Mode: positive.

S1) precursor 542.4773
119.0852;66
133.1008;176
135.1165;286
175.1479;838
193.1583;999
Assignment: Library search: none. Formula candidates: C32H64NO5+, score 0.82. Top candidate: [M+NH4]+ of C32H60O5. Under C32H64NO5+: peaks explained: 193.1583 C13H21O+, 175.1479 C13H19+, 135.1165 C10H15+, 133.1008 C10H13+, 119.0852 C9H11+. tR 1332 s.

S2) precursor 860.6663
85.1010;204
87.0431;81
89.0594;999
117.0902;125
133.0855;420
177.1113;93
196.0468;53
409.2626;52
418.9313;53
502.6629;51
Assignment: Tentatively CCCCCCCCCCCCCCCCCCOCCOCCOCCOCCOCCOCCOCCOCCOCCOCCOCCOCCOCCO or a related isomer (C44H90O14, [M+NH4]+). Likely class: Organooxygen compounds. Estimated probability 0.57. tR 1337 s.
Possible structures for C44H90O14 [M+NH4]+ (probability): 0.57 CCCCCCCCCCCCCCCCCCOCCOCCOCCOCCOCCOCCOCCOCCOCCOCCOCCOCCOCCO | 0.43 something else
Peaks: 85.1010 C6H13+ | 87.0431 C4H7O2+ | 89.0594 C4H9O2+ | 117.0902 C6H13O2+ | 133.0855 C6H13O3+ | 177.1113 C8H17O4+

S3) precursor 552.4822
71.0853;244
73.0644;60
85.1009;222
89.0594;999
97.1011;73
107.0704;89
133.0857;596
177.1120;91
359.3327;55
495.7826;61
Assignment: Tentatively CCCCCCCCCCCCCCCCCCOCCOCCOCCOCCOCCOCCO or a related isomer (C30H62O7, [M+NH4]+). Likely class: Organooxygen compounds. Estimated probability 0.63. tR 1348 s.
Possible structures for C30H62O7 [M+NH4]+ (probability): 0.63 CCCCCCCCCCCCCCCCCCOCCOCCOCCOCCOCCOCCO | 0.37 something else
Peaks: 71.0853 C5H11+ | 73.0644 C4H9O+ | 85.1009 C6H13+ | 97.1011 C7H13+ | 107.0704 C4H11O3+

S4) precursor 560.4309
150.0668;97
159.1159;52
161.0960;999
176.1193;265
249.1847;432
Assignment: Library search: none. Formula candidates: C34H58NO5+, score 0.53. Under C34H58NO5+: assigned ions: 249.1847 C16H25O2+, 161.0960 C11H13O+, 159.1159 C12H15+. tR 1362 s.

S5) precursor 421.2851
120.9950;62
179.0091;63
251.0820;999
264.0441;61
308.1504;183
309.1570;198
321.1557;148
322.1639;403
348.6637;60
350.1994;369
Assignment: Ion C27H37N2O2+, likely [M+H]+ of C27H36N2O2; structure open. This scan alone may not settle the call. Estimated probability 0.81. tR 1369 s.
Possible structures for C27H36N2O2 [M+H]+ (probability): 0.12 CCCCCCCCNc1ccc(NCCCCC)c2c1C(=O)c1ccccc1C2=O (in silico) | 0.05 1-(2-ethylhexylamino)-4-(pentylamino)anthracene-9,10-dione, CCCCCNc1ccc(NCC(CC)CCCC)c2c1C(=O)c1ccccc1C2=O | 0.03 CCCCC(CC)CNc1ccc(NCCC(C)C)c2c1C(=O)c1ccccc1C2=O | 0.80 something else
Peaks: 251.0820 C15H11N2O2+ | 308.1504 C19H20N2O2+•

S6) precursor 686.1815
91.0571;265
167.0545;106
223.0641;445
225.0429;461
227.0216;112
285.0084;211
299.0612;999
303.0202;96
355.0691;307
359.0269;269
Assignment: Reads as siloxane background ion. Estimated probability 0.95. tR 1404 s.

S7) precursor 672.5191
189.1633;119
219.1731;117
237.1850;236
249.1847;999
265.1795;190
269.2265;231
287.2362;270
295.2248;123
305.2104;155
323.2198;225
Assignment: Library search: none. Formula: undetermined. tR 1410 s.

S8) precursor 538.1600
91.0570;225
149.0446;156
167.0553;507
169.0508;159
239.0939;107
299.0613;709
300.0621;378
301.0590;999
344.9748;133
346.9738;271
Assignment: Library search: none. Formula: undetermined. Low-mass fragments fit 169.0508 C9H5N4+, 149.0446 C5H9O5+. tR 1450 s.

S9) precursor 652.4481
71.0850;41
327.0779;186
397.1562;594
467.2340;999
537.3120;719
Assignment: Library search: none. Formula candidates: C40H63NO4P+, score 0.28. tR 1462 s.

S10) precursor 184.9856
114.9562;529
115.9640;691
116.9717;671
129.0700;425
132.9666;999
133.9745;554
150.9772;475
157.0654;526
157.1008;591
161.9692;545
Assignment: Reads as inorganic or metal-containing ion. Estimated probability 0.65. tR 1504 s.

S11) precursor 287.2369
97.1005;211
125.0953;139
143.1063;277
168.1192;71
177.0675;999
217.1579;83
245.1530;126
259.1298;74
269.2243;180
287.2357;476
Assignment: The ion is C20H31O+. This scan alone may not settle the call. Much of the strong signal is not assigned to this ion. tR 1511 s.

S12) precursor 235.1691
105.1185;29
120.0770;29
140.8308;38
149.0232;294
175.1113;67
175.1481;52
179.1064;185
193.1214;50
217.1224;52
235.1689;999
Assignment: The ion is C15H23O2+. This scan alone may not settle the call. tR 1533 s.

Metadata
Source given for the study: environmental samples
MS platform: Q Exactive
Preparation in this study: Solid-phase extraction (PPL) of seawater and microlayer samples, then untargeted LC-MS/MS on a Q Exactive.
Setting: seaspray mesocosm
Material: filter
Extract: solid-phase extraction (PPL)
Title: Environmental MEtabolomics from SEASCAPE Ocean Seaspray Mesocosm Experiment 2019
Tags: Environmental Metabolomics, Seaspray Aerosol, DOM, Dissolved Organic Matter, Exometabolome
